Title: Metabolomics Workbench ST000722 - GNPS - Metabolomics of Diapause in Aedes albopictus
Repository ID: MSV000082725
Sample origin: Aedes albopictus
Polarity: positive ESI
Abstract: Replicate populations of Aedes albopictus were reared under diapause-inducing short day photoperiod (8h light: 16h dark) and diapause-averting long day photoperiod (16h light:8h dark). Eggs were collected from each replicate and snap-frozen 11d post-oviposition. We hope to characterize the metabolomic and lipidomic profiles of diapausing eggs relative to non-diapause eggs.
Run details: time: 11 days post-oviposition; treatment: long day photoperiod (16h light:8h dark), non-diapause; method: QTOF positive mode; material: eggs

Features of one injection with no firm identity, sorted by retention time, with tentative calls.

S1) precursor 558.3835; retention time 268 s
558.3821 → 100 (C30H56NO6S+ (precursor))
556.6107 → 1
541.3541 → 11 (C30H53O6S+ (NH3 lost))
523.4367 → 1
201.0209 → 15 (C8H9O4S+)
121.0640 → 24 (C8H9O+)
120.0544 → 1
Annotation: Best ion formula, uncertain: C30H56NO6S+. Confidence 0.73.

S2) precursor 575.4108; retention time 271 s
558.3814 → 100 (C30H56NO6S+ (NH3 lost))
541.3533 → 7
280.1622 → 4
279.1589 → 5 (C16H23O4+)
205.0833 → 2
201.0223 → 9 (C8H9O4S+)
149.0222 → 3
121.0646 → 13 (C8H9O+)
Annotation: Best ion formula, uncertain: C30H59N2O6S+. Another ion of the same compound would help confirm this. Confidence 0.62.

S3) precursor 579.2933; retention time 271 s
579.2955 → 25 (C32H44NaO8+ (precursor))
301.1402 → 100 (C16H22NaO4+)
Annotation: The ion is C32H44NaO8+. This scan alone may not settle the call. Confidence 0.93.

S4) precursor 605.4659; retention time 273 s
605.4661 → 100 (C32H66N2O6P+ (precursor))
587.4536 → 15 (C32H64N2O5P+ (H2O lost))
544.4223 → 4
464.4454 → 91 (C30H58NO2+ (C2H8NO4P lost))
446.4357 → 35 (C30H56NO+ (C2H10NO5P lost))
280.2659 → 6
208.2053 → 8 (C14H26N+)
Annotation: A weak lead: PE-Cer 30:1;O2, C32H65N2O6P, [M+H]+. Confidence 0.65.

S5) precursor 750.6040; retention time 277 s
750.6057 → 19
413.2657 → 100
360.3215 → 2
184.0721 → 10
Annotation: Ranked ion formulas (unconfirmed): C41H85NO8P+ (score 0.44, explains 100%); C48H80NO5+ (score 0.32, explains 100%). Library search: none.

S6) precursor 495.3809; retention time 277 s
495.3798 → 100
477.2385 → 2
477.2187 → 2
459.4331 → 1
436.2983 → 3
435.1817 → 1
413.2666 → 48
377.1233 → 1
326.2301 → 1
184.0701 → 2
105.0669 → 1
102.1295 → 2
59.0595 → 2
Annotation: Best ion formula, uncertain: C28H56KO4+. Another ion of the same compound would help confirm this.

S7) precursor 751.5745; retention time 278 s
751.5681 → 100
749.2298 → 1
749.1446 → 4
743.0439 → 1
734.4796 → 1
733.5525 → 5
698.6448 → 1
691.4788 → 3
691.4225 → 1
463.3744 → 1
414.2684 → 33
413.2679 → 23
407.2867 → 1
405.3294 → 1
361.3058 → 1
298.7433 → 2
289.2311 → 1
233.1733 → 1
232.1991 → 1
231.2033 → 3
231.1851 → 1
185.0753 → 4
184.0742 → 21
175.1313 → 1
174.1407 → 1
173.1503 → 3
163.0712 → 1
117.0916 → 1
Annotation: Best ion formula, uncertain: C43H80N2O6P+.

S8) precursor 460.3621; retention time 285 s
460.3625 → 100 (C25H50NO6+ (precursor))
443.4189 → 3
443.3912 → 3
425.3727 → 4
383.3151 → 92 (C23H43O4+ (C2H7NO2 lost))
267.2616 → 5
159.0650 → 36 (C7H11O4+)
Annotation: Best ion formula, uncertain: C25H50NO6+.

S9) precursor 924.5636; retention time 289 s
924.5585 → 28 (C49H83NO13P+ (precursor))
907.5278 → 23 (C49H80O13P+ (NH3 lost))
647.5017 → 100
361.2727 → 6 (C23H37O3+)
Annotation: A weak lead: PI 40:8, C49H79O13P, [M+NH4]+. Confidence 0.53.

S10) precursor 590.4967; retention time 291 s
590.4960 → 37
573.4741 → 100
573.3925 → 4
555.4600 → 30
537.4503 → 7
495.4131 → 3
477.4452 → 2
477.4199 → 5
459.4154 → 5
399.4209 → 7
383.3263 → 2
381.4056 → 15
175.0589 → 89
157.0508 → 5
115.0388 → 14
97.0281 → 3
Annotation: Precursor loses H2O + NH3 to 555.4600. Low-mass fragments fit 115.0388 C5H7O3+. No formula scored well. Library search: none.

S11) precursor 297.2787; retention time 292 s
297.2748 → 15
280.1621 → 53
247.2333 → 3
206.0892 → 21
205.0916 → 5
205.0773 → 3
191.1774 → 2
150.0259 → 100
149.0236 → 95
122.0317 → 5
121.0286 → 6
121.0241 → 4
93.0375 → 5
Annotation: Best ion formula, uncertain: C19H37O2+. Another ion of the same compound would help confirm this. Much of the strong signal is not assigned to this ion.

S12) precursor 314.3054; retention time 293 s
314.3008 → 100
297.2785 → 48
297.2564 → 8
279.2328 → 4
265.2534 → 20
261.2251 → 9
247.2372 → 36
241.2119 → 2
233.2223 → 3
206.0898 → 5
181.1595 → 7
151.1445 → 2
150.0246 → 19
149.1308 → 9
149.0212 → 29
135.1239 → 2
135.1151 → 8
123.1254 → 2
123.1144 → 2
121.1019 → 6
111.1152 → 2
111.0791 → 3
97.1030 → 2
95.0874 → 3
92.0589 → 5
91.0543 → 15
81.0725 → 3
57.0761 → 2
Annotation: Precursor loses NH3 to 297.2785. Low-mass fragments fit 91.0543 C7H7+. Commonly read as 91.0543 (benzyl or tropylium), though other structures fit. No formula scored well. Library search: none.

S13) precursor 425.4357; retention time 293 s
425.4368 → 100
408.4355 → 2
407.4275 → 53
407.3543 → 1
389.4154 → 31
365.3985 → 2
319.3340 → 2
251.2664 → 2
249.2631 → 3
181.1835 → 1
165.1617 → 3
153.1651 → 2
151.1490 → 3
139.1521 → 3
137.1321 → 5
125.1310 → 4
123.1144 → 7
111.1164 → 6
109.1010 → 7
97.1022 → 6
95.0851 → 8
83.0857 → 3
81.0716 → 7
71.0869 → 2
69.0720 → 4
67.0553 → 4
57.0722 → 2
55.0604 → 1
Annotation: The ion is C28H57O2+. This scan alone may not settle the call.

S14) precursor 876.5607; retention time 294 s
876.5581 → 21 (C45H83NO13P+ (precursor))
859.5318 → 18 (C45H80O13P+ (NH3 lost))
599.5036 → 100 (C39H67O4+)
Annotation: A weak lead: PI 36:4, C45H79O13P, [M+NH4]+. Confidence 0.52.

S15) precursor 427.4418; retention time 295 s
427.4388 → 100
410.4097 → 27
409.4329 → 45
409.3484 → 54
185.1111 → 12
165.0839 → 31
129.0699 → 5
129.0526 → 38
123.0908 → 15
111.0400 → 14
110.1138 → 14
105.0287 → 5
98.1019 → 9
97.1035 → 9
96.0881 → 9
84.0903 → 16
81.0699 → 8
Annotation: Low-mass fragments fit 129.0699 C10H9+, 123.0908 C7H11N2+, 81.0699 C6H9+. No formula scored well. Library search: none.

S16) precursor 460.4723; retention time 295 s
460.4719 → 16 (C28H62NO3+ (precursor))
443.4456 → 64 (C28H59O3+ (NH3 lost))
425.4345 → 100 (C28H57O2+ (H2O + NH3 lost))
407.4250 → 79 (C28H55O+ (2 H2O + NH3 lost))
389.4145 → 47 (C28H53+ (H9NO3 lost))
333.3486 → 2
151.1479 → 3
139.1474 → 2
137.1319 → 5 (C10H17+)
125.1322 → 4
123.1170 → 5 (C9H15+)
111.1166 → 5 (C8H15+)
109.1012 → 5 (C8H13+)
97.1017 → 7 (C7H13+)
95.0866 → 6
83.0862 → 4 (C6H11+)
81.0705 → 4 (C6H9+)
69.0723 → 2
Annotation: Ion C28H62NO3+, likely [M+NH4]+ of C28H58O3; structure open. Class: Fatty Acyls. Confidence 0.86.
Possible structures for C28H58O3 [M+NH4]+ (probability): OCCCCCCCCCCCCCCCCCCCCCCCCCCC(O)CO (in silico), p=0.09; octacosane-1,3,27-triol, CC(O)CCCCCCCCCCCCCCCCCCCCCCCC(O)CCO, p=0.09; other, p=0.82

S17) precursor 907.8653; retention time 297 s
847.4648 → 7
847.4331 → 5
647.5146 → 4
645.4671 → 4
625.5058 → 5
491.4109 → 9
465.4260 → 100 (C28H58NaO3+)
464.4179 → 9
463.4134 → 9
439.3676 → 7
283.0256 → 2
283.0143 → 7
Annotation: Ion C56H116NaO6+, likely [2M+Na]+ of C28H58O3; structure open. Class: Fatty Acyls. Another ion of the same compound would help confirm this. Confidence 0.78.

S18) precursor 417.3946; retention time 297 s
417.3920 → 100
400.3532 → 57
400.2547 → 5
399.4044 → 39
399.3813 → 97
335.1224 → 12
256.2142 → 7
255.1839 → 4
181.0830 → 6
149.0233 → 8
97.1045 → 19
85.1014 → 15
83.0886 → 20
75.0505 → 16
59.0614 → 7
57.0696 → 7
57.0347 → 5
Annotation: Best ion formula, uncertain: C25H53O4+.

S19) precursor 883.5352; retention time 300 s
883.5368 → 78 (C47H80O13P+ (precursor))
801.4948 → 3
623.5030 → 100
467.4250 → 3
466.4370 → 5
465.4218 → 17
441.3731 → 7 (C30H49O2+)
440.3957 → 4
440.3692 → 9
439.3801 → 10 (C27H51O4+)
439.3586 → 4
339.2847 → 8
Annotation: Ion C47H80O13P+, likely [M+H]+ of C47H79O13P; structure open. Confidence 0.89.
